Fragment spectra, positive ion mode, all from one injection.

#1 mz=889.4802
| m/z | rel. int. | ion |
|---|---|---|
| 889.479 | 100 | precursor |
| 229.154 | 56 | C11H21N2O3+ |
| 70.066 | 49 | C4H8N+ |
| 383.228 | 42 |  |
| 627.349 | 33 | C32H47N6O7+ |
| 155.081 | 22 | C7H11N2O2+ |
| 286.175 | 20 | C13H24N3O4+ |
| 217.133 | 19 | C13H17N2O+ |
| 235.144 | 10 | C13H19N2O2+ |
| 245.128 | 9 | C14H17N2O2+ |
| 263.138 | 9 | C14H19N2O3+ |
| 136.075 | 8 | C8H10NO+ |
| 127.086 | 6 | C6H11N2O+ |
| 183.149 | 4 | C10H19N2O+ |
| 337.224 | 4 | C17H29N4O3+ |
| 120.081 | 3 | C8H10N+ |
| 661.333 | 3 | C35H45N6O7+ |
| 72.081 | 3 | C4H10N+ |
Annotation: [M+H]+ of C46H64N8O10; a weak lead is CCC(C)C(NC(=O)C1CCCN1C(=O)CNC(=O)C1CCCN1C(=O)C(Cc1ccccc1)NC(=O)C1CCCN1C(=O)C(Cc1ccc(O)cc1)NC(=O)C(N)C(C)C)C(=O)O or something close to it. Energy setting: 25.
Chance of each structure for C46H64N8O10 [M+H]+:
- CCC(C)C(NC(=O)C1CCCN1C(=O)CNC(=O)C1CCCN1C(=O)C(Cc1ccccc1)NC(=O)C1CCCN1C(=O)C(Cc1ccc(O)cc1)NC(=O)C(N)C(C)C)C(=O)O: 23%
- CCC(C)C(NC(=O)C1CCCN1C(=O)CNC(=O)C1CCCN1C(=O)C(Cc1ccccc1)NC(=O)C1CCCN1C(=O)C(NC(=O)C(N)Cc1ccc(O)cc1)C(C)C)C(=O)O (in silico): 3%
- not listed: 74%

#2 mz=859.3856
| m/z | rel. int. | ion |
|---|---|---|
| 162.055 | 100 | C9H8NO2+ |
| 311.102 | 72 | C17H15N2O4+ |
| 122.060 | 45 | C7H8NO+ |
| 120.044 | 39 | C7H6NO+ |
| 245.092 | 39 | C13H13N2O3+ |
| 134.060 | 38 | C8H8NO+ |
| 632.234 | 33 | C32H34N5O9+ |
| 210.148 | 29 | C12H20NO2+ |
| 167.081 | 26 | C8H11N2O2+ |
| 293.185 | 26 | C16H25N2O3+ |
| 252.065 | 22 | C15H10NO3+ |
| 219.112 | 18 | C12H15N2O2+ |
| 549.197 | 18 |  |
| 414.129 | 18 | C20H20N3O7+ |
| 295.071 | 17 | C16H11N2O4+ |
| 350.207 | 16 | C18H28N3O4+ |
| 127.112 | 14 | C8H15O+ |
| 454.232 | 13 | C25H32N3O5+ |
Annotation: Tentative composition C44H55N6O12+. Energy setting: 25.
Chance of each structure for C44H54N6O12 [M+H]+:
- CC=C(NC(=O)CCCCCCC)C(=O)NC(=CC)C(=O)NC(C(=O)NC(C(=O)Nc1ccc(C(=O)OC(C)C(N)C(=O)O)cc1)c1ccc(O)cc1)C(O)c1ccc(O)cc1: 7%
- CC=C(NC(=O)CCCCCCC)C(=O)NC(=CC)C(=O)NC(C(=O)NC(C(=O)Nc1ccc(C(=O)NC(C(=O)O)C(C)O)cc1)c1ccc(O)cc1)C(O)c1ccc(O)cc1: 5%
- not listed: 88%

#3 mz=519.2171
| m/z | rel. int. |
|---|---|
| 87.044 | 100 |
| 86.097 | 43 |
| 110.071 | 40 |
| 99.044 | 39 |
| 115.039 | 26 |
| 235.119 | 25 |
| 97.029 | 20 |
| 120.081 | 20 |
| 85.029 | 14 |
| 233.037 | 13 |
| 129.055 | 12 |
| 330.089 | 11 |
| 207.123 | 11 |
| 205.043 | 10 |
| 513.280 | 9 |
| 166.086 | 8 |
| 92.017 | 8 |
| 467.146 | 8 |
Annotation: Low-mass fragments fit 129.055 C6H9O3+, 120.081 C8H10N+, 115.039 C5H7O3+, 110.071 C5H8N3+, 99.044 C5H7O2+, 97.029 C5H5O2+, 87.044 C4H7O2+, 86.097 C5H12N+, 85.029 C4H5O2+. Commonly read as 120.081 (phenylalanine immonium), 110.071 (histidine immonium), 86.097 (leucine or isoleucine immonium), though other structures fit. Formula: undetermined. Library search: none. Energy setting: 25.

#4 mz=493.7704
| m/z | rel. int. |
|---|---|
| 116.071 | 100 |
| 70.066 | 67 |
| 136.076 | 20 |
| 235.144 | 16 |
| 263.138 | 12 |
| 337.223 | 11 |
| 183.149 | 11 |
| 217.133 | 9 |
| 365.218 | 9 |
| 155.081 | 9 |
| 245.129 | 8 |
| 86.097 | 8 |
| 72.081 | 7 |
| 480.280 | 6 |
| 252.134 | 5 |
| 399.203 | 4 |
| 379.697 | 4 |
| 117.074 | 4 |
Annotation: Low-mass fragments fit 155.081 C7H11N2O2+, 136.076 C8H10NO+, 116.071 C5H10NO2+, 86.097 C5H12N+, 72.081 C4H10N+. Commonly read as 136.076 (tyrosine immonium), though other structures fit. Formula: undetermined. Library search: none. Energy setting: 25.

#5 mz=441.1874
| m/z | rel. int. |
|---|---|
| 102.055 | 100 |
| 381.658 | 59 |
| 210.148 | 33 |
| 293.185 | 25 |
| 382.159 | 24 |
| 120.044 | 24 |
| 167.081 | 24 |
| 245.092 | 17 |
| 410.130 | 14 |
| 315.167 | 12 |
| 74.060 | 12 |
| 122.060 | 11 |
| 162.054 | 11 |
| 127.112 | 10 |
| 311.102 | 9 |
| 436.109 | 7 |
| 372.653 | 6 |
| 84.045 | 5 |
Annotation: Low-mass fragments fit 167.081 C8H11N2O2+, 127.112 C8H15O+, 122.060 C7H8NO+, 102.055 C4H8NO2+, 84.045 C4H6NO+, 74.060 C3H8NO+. Formula: undetermined. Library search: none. Energy setting: 25.

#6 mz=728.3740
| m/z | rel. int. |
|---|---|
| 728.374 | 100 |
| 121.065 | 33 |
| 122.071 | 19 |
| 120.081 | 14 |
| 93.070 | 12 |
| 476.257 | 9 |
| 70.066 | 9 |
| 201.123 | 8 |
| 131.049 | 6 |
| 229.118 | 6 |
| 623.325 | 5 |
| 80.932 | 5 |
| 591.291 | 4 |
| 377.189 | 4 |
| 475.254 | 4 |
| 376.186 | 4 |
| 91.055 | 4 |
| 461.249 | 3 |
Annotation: Low-mass fragments fit 122.071 C6H8N3+, 121.065 C8H9O+, 120.081 C8H10N+, 93.070 C7H9+, 91.055 C7H7+. Commonly read as 120.081 (phenylalanine immonium), though other structures fit. Formula: undetermined. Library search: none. Energy setting: 25.

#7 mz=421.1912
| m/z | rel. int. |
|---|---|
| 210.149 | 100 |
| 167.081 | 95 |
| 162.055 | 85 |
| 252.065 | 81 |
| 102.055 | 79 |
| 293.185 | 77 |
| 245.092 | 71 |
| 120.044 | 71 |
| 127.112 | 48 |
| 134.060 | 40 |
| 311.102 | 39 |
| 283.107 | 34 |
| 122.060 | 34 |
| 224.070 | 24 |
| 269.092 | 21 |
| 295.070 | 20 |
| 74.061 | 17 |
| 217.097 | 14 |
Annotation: Low-mass fragments fit 167.081 C8H11N2O2+, 127.112 C8H15O+, 122.060 C7H8NO+, 102.055 C4H8NO2+. Formula: undetermined. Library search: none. Energy setting: 25.

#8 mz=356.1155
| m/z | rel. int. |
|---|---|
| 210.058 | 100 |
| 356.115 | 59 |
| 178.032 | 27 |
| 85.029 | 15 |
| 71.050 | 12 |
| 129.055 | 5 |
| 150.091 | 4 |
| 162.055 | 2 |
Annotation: Neutral losses: C6H10O4 to 210.058. Candidate ion formulas, none certain: C16H22NO6S+ (score 0.83, explains 89%). If right, neutral C16H21NO6S, [M+H]+. Assuming C16H22NO6S+: fragments: 210.058 C10H12NO2S+, 178.032 C9H8NOS+, 129.055 C6H9O3+, 85.029 C4H5O2+, 71.050 C4H7O+. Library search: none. Energy setting: 25.
